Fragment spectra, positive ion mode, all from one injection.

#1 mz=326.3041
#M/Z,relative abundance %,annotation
89.0591,5,
95.0837,5,C7H11+
107.0847,6,C8H11+
109.1001,5,C8H13+
117.0887,11,C6H13O2+
129.0911,6,C7H13O2+
139.1124,4,C9H15O+
151.1471,11,C11H19+
177.1666,6,
201.1922,4,
229.2159,6,C14H29O2+ loss of C6H11N
240.2078,6,
249.2424,5,
253.8809,6,
267.2676,16,C18H35O+ loss of C2H5NO
268.2700,6,
285.2763,100,C18H37O2+ loss of C2H3N
286.2841,15,
303.2860,30,
304.2893,14,
Interpretation: Best ion formula, uncertain: C20H40NO2+. This scan alone may not settle the call. tR 1.0 min.

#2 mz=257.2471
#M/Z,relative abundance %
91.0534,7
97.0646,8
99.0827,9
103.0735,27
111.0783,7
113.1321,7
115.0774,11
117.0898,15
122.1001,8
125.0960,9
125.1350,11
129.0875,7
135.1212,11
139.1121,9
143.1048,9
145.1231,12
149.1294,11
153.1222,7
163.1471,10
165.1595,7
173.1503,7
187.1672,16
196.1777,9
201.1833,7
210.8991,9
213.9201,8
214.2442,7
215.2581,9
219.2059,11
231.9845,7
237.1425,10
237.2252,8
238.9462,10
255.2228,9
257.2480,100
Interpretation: Best ion formula, uncertain: C16H33O2+. tR 1.5 min.

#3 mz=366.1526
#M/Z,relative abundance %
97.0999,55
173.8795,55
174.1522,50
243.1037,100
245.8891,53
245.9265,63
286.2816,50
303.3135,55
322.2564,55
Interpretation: Best ion formula, uncertain: C16H25NNaO7+. Another ion of the same compound would help confirm this. tR 1.6 min.

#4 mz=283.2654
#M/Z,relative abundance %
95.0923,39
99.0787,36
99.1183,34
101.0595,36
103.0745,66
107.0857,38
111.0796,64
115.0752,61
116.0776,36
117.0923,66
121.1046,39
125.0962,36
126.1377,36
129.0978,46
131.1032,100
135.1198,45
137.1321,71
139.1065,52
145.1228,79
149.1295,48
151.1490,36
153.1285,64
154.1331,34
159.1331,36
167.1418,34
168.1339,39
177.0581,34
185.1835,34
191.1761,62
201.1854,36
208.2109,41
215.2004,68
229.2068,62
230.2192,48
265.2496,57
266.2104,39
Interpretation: Composition C18H35O2+; not identified further. This scan alone may not settle the call. tR 1.6 min.

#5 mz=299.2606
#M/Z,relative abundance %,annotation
103.0740,10,C5H11O2+
109.1050,5,
113.0940,5,C7H13O+
117.0866,6,
121.1003,9,C9H13+
123.1171,14,C9H15+
131.1025,7,
149.1294,7,
153.1303,5,
165.1645,5,C12H21+
219.2050,6,
226.9580,5,
239.2366,19,C16H31O+ loss of C2H4O2
240.2417,9,
257.1958,5,
257.2457,100,C16H33O2+ loss of C2H2O
258.2495,23,
259.2610,4,
275.2587,17,
276.2612,5,
Interpretation: Best ion formula, uncertain: C18H35O3+. tR 1.7 min.

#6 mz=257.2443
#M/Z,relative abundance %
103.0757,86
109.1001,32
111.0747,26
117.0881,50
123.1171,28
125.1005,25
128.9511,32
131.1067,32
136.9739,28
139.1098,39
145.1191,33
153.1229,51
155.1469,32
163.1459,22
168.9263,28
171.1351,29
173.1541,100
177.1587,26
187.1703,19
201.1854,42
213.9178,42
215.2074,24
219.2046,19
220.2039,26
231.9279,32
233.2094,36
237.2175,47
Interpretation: Best ion formula, uncertain: C16H33O2+. This scan alone may not settle the call. tR 1.8 min.

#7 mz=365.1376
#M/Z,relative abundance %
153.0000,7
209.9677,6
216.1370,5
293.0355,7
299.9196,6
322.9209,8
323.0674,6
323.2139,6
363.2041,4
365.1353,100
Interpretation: Composition C20H22NaO5+; not identified further. Another ion of the same compound would help confirm this. tR 3.3 min.

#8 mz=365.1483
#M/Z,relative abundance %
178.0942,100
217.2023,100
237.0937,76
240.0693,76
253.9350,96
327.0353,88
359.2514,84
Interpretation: Best ion formula, uncertain: C19H22N2NaO4+. Another ion of the same compound would help confirm this. tR 4.4 min.

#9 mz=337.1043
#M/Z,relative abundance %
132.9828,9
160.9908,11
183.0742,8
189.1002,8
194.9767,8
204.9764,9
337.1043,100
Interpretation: Best ion formula, uncertain: C18H18NaO5+. Another ion of the same compound would help confirm this. tR 4.4 min.

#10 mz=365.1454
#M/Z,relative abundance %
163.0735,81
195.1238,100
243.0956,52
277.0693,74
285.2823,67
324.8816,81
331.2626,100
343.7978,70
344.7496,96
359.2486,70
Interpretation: Best ion formula, uncertain: C19H22N2NaO4+. Another ion of the same compound would help confirm this. tR 4.8 min.

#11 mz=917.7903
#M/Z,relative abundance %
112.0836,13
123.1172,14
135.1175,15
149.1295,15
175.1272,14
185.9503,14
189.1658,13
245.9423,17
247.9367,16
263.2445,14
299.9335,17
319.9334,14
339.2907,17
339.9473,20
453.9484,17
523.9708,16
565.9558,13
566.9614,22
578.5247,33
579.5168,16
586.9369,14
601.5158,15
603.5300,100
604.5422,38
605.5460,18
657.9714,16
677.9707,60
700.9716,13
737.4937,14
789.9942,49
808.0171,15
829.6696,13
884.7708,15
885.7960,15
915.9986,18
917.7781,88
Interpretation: Best ion formula, uncertain: C61H105O5+. Another ion of the same compound would help confirm this. Much of the strong signal is not assigned to this ion. tR 8.7 min.

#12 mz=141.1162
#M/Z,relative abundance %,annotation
112.0869,38,C5H10N3+ loss of CH3N
113.0864,6,
115.1990,5,
141.1127,100,C6H13N4+ precursor
Interpretation: Likely formula C6H12N4 ([M+H]+, ion C6H13N4+). tR 8.8 min.
Ranked candidates for C6H12N4 [M+H]+: Methenamine, C1N2CN3CN1CN(C2)C3: 0.10; not listed: 0.90

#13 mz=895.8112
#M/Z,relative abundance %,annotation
93.0681,6,C7H9+
97.1000,6,C7H13+
109.0988,10,C8H13+
150.1437,7,
169.1591,7,C11H21O+
265.2592,5,
266.2561,6,
269.7159,5,
313.2807,8,
314.2836,5,
319.9304,6,
339.2860,7,C21H39O3+
341.3032,6,C21H41O3+
415.3333,7,C31H43+
421.3066,6,C29H41O2+
447.2879,6,
452.8323,5,
473.8651,5,
526.8575,5,
576.5170,6,
577.5166,100,C37H69O4+
578.5229,48,
579.5244,16,
592.3827,5,
595.5223,12,C37H71O5+
597.5256,7,C40H69O3+
603.5374,77,C39H71O4+
604.5362,29,
605.5320,10,
621.5366,11,C39H73O5+
811.5588,5,
859.7779,9,C59H103O3+ loss of 2 H2O
860.7739,13,
861.7781,6,
878.7950,6,
893.7338,7,
Interpretation: Likely formula C59H108O6 ([M+H-H2O]+, ion C59H107O5+). tR 9.1 min.

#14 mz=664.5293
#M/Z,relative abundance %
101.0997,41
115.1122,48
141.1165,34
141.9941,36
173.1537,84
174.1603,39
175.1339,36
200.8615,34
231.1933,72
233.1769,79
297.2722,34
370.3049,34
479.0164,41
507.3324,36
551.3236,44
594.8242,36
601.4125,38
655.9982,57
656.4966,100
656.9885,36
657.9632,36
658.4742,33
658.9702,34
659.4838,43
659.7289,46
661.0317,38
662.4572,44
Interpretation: Best ion formula, uncertain: C36H74NO9+. This scan alone may not settle the call. tR 9.3 min.

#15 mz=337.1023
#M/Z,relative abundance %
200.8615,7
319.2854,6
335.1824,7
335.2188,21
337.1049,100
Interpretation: Best ion formula, uncertain: C18H18NaO5+. Another ion of the same compound would help confirm this. tR 9.3 min.

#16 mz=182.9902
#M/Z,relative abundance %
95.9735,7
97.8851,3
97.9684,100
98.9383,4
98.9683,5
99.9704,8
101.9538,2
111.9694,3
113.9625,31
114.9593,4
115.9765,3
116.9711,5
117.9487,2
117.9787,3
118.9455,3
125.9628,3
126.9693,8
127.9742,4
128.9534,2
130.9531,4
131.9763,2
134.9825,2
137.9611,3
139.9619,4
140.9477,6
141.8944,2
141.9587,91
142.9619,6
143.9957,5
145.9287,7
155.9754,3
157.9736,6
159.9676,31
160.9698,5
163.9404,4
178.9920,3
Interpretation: Reads as inorganic or metal-containing ion. tR 10.0 min.

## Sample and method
Source: Homo sapiens
Acquired on: maXis
Study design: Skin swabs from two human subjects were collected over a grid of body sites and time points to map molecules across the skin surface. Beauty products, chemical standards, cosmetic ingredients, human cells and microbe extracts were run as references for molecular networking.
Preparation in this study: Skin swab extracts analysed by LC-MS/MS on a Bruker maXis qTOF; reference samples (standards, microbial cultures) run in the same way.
Sample: material: skin swab
Project: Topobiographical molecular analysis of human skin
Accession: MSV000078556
